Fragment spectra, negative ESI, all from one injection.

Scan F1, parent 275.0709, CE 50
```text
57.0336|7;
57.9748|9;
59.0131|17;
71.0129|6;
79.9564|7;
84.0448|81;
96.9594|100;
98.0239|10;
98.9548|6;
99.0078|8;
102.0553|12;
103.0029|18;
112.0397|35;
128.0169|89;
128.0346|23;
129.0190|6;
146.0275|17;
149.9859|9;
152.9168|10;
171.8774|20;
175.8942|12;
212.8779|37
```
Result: Neutral losses: C5H7NO3 to 146.0275. Fragment formulas: 128.0169 C5H6NOS-, 96.9594 HO4S-. Best ion formula, uncertain: C10H15N2O5S-.

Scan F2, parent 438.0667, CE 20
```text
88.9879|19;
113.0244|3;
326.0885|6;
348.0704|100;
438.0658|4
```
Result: No confident formula. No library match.

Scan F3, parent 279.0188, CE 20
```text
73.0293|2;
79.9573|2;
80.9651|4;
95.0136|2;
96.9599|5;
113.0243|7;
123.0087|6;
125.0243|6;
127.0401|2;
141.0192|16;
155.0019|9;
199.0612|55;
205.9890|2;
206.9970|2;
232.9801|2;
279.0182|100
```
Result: Neutral losses: SO3 to 199.0612. Main product ions: 199.0612 C9H11O5-, 155.0019 C3H7O5S-, 141.0192 C6H5O4-, 113.0243 C5H5O3-. Best ion formula, uncertain: C9H11O8S-.
Chance of each structure for C9H12O8S [M-H]-: CC1(C)OCC(C2OC(=O)C=C2OS(=O)(=O)O)O1, p=34%; none of these, p=66%

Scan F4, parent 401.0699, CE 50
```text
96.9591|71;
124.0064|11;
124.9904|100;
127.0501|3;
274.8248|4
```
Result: Ranked ion formulas (unconfirmed): C15H18ClN4O5S- 0.08. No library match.

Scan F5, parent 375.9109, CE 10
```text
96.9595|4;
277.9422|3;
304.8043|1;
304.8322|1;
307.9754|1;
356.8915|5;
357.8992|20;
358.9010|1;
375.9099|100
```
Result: Likely inorganic or metal-containing ion.

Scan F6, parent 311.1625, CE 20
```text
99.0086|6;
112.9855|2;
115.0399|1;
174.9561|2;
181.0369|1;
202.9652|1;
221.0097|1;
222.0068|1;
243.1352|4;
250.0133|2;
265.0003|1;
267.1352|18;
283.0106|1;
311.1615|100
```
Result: Small ions: 99.0086 C4H3O3-. Ranked ion formulas (unconfirmed): C15H23N2O5- 0.37; C13H28O6P- 0.20. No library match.

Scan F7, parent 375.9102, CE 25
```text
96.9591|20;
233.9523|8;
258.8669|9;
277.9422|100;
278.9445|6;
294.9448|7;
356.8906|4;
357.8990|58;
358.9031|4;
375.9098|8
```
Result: Likely inorganic or metal-containing ion.

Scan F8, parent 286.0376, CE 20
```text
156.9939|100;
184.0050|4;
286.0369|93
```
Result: Neutral losses: C5H7NO3 to 156.9939. Likely formula C9H15NO6S ([M+Na-2H]-, ion C9H13NNaO6S-). Another ion of the same compound would help confirm this.

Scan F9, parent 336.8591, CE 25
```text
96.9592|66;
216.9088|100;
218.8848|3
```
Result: Likely inorganic or metal-containing ion.

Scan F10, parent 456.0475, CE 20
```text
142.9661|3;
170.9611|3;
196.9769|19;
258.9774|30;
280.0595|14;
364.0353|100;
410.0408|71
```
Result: Likely inorganic or metal-containing ion. A better scan would help confirm this.

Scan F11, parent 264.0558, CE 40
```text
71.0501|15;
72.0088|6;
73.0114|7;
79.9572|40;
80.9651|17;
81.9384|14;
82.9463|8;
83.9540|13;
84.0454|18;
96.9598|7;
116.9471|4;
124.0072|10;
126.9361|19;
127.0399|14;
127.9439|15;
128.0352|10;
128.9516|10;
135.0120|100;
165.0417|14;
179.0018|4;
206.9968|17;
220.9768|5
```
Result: Neutral losses: C5H7NO3 to 135.0120. Fragments: 206.9968 C6H7O6S-, 135.0120 C4H7O3S-, 127.0399 C6H7O3-, 84.0454 C4H6NO-, 80.9651 HO3S-, 71.0501 C4H7O-. Likely formula C9H15NO6S ([M-H]-, ion C9H14NO6S-).

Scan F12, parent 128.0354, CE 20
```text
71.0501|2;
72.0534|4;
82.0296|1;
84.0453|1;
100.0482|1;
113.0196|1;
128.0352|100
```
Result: Neutral losses: CO2 to 84.0453, CH2O2 to 82.0296. Fragments: 84.0453 C4H6NO-, 82.0296 C4H4NO-. The ion is C5H6NO3-.

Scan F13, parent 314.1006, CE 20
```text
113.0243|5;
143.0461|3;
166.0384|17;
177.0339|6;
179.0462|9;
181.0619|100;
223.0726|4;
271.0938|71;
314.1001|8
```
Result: Neutral losses: HNCO to 271.0938. Main product ions: 271.0938 C11H15N2O6-, 181.0619 C8H9N2O3-, 179.0462 C8H7N2O3-. Likely formula C12H17N3O7 ([M-H]-, ion C12H16N3O7-).
Chance of each structure for C12H17N3O7 [M-H]-: COC1C(O)C(CO)OC1n1cc(CC(N)=O)c(=O)[nH]c1=O, p=20%; none of these, p=80%

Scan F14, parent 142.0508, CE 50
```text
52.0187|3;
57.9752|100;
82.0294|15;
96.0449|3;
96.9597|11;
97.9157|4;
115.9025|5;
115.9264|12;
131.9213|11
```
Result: Neutral losses: C2H4O2 to 82.0294. Best ion formula, uncertain: C6H8NO3-. Some main peaks are unassigned, so the spectrum may be mixed.

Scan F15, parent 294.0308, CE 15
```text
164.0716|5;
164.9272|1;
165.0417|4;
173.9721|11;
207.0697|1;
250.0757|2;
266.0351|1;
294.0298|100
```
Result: No confident formula. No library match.

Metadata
Source given for the study: Homo sapiens
Project: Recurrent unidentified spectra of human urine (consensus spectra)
